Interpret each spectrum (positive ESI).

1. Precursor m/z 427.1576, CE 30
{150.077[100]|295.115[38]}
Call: Tentatively CC(O)C(NC(=O)N(C)c1ncnc2c1ncn2C1OC(CO)C(O)C1O)C(=O)O (C16H22N6O8, [M+H]+). Likely class: Purine nucleosides. Estimated probability 0.67. Retention 332 s.
Possible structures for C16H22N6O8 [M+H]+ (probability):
CC(O)C(NC(=O)N(C)c1ncnc2c1ncn2C1OC(CO)C(O)C1O)C(=O)O 67%
CN(C(=O)NC1OCC(O)C1O)c1ncnc2c1ncn2C1OC(CO)C(O)C1O 4%
CC(O)C(NC(=O)N(C)c1ncnc2c1ncn2C1(CO)OCC(O)C1O)C(=O)O 3%
not listed 26%
Annotated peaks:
295.115 = C11H15N6O4+
150.077 = C6H8N5+

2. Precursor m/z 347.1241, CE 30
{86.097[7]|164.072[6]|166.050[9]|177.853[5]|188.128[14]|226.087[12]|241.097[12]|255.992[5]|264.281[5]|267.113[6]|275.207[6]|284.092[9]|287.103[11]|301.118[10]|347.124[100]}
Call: Tentative composition C17H19N2O6+. A better scan would help confirm this. Estimated probability 0.89. Retention 351 s.
Annotated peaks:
347.124 = precursor
301.118 = C16H17N2O4+ (CH2O2 lost)
287.103 = C15H15N2O4+ (C2H4O2 lost)
284.092 = C16H14NO4+ (CH5NO2 lost)
267.113 = C16H15N2O2+ (CH4O4 lost)
241.097 = C14H13N2O2+
166.050 = C8H8NO3+
86.097 = C5H12N+

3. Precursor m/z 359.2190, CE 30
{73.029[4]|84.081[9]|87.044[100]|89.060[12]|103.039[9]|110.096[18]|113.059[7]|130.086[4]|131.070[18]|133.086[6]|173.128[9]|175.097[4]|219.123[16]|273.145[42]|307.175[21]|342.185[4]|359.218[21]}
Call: Low-mass fragments fit 173.128 C8H17N2O2+, 131.070 C6H11O3+, 113.059 C6H9O2+, 110.096 C7H12N+, 103.039 C4H7O3+, 89.060 C4H9O2+, 87.044 C4H7O2+, 84.081 C5H10N+. Formula: undetermined. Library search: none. Retention 307 s.

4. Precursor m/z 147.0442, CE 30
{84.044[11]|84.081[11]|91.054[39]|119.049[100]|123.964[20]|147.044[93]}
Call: Losses from the precursor: CO to 119.049. Low-mass fragments fit 91.054 C7H7+, 84.081 C5H10N+, 84.044 C4H6NO+. Formula: undetermined. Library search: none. Retention 408 s.

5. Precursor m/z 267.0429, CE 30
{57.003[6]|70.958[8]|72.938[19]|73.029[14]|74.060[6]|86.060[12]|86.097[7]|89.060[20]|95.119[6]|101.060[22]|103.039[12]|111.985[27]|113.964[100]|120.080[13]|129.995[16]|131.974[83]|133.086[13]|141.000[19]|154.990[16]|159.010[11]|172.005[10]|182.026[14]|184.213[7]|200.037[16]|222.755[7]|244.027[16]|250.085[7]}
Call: Low-mass fragments fit 120.080 C8H10N+, 103.039 C4H7O3+, 101.060 C5H9O2+, 86.060 C4H8NO+, 73.029 C3H5O2+. Formula: undetermined. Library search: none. Retention 299 s.

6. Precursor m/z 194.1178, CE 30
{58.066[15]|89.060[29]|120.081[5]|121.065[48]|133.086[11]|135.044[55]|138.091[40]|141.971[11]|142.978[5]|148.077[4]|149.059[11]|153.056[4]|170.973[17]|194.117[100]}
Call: Losses from the precursor: C2H7N to 149.059, C3H9N to 135.044. Low-mass fragments fit 138.091 C8H12NO+, 121.065 C8H9O+, 120.081 C8H10N+, 89.060 C4H9O2+, 58.066 C3H8N+. Formula: undetermined. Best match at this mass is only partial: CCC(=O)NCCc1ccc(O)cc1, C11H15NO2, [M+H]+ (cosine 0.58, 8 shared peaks). Retention 418 s.

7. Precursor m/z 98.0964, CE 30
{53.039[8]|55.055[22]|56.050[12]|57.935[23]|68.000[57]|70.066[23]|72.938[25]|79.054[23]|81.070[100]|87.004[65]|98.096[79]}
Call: Ion formula C6H12N+; adduct and structure open. The spectrum may be mixed. Retention 303 s.

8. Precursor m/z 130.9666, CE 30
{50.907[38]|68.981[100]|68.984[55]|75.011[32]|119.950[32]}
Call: Reads as inorganic or metal-containing ion. Estimated probability 0.65. The spectrum may be mixed. Retention 319 s.

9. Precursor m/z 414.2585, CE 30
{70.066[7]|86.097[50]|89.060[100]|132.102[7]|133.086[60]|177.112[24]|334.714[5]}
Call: Low-mass fragments fit 132.102 C6H14NO2+, 89.060 C4H9O2+, 86.097 C5H12N+, 70.066 C4H8N+. Formula: undetermined. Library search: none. Retention 365 s.

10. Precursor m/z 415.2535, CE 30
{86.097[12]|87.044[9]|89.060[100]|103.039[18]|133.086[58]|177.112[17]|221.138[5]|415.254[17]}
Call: Low-mass fragments fit 103.039 C4H7O3+, 89.060 C4H9O2+, 87.044 C4H7O2+, 86.097 C5H12N+. Formula: undetermined. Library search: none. Retention 365 s.

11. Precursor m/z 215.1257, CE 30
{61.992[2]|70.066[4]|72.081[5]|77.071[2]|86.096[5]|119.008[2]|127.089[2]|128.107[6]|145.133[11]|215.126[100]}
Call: Low-mass fragments fit 145.133 C7H17N2O+, 86.096 C5H12N+, 77.071 C2H9N2O+, 72.081 C4H10N+, 70.066 C4H8N+. Formula: undetermined. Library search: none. Retention 351 s.

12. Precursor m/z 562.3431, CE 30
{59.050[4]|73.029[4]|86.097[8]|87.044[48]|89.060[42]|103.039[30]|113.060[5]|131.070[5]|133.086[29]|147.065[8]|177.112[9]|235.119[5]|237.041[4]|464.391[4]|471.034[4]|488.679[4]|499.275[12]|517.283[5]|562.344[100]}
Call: Ion C24H52NO13+, likely [M+NH4]+ of C24H48O13; structure open. Estimated probability 0.89. Retention 406 s.
Possible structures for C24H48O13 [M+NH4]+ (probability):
COC(=O)CCOCCOCCOCCOCCOCCOCCOCCOCCOCCOCCO 22%
O=C(O)CCCOCCOCCOCCOCCOCCOCCOCCOCCOCCOCCO (in silico) 4%
not listed 74%
Annotated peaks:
562.344 = precursor
517.283 = C22H45O13+ (C2H7N lost)
499.275 = C22H43O12+ (C2H9NO lost)
177.112 = C8H17O4+
147.065 = C6H11O4+
131.070 = C6H11O3+
113.060 = C6H9O2+
103.039 = C4H7O3+
89.060 = C4H9O2+
87.044 = C4H7O2+
73.029 = C3H5O2+
59.050 = C3H7O+

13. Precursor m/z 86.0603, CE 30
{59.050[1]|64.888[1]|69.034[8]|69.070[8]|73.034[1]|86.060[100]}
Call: Tentative composition C4H8NO+. The spectrum may be mixed. Retention 335 s.

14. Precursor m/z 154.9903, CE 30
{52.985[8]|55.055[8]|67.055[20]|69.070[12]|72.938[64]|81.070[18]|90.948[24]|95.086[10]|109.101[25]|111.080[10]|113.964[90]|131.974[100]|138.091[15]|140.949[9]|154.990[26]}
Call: Reads as inorganic or metal-containing ion. Estimated probability 0.80. Retention 304 s.

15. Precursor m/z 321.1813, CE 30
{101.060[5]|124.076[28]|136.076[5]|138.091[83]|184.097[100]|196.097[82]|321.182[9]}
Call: Tentative formulas, best first: C17H25N2O4+ 0.85. Top candidate: [M+H]+ of C17H24N2O4. If C17H25N2O4+: fragment formulas: 196.097 C10H14NO3+, 184.097 C9H14NO3+, 138.091 C8H12NO+, 136.076 C8H10NO+, 124.076 C7H10NO+, 101.060 C5H9O2+. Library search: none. Retention 362 s.

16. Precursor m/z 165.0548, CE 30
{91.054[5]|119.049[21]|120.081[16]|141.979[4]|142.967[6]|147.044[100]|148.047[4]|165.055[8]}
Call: Losses from the precursor: H2O to 147.044, CH2O2 to 119.049. Tentative formulas, best first: C9H9O3+ 0.97. Top candidate: [M+H]+ of C9H8O3. If C9H9O3+: assigned ions: 147.044 C9H7O2+, 119.049 C8H7O+, 91.054 C7H7+. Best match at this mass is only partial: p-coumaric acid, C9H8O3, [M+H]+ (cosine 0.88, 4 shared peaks). Retention 402 s.

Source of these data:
MS platform: Thermo Scientific Q Exactive Plus
Repository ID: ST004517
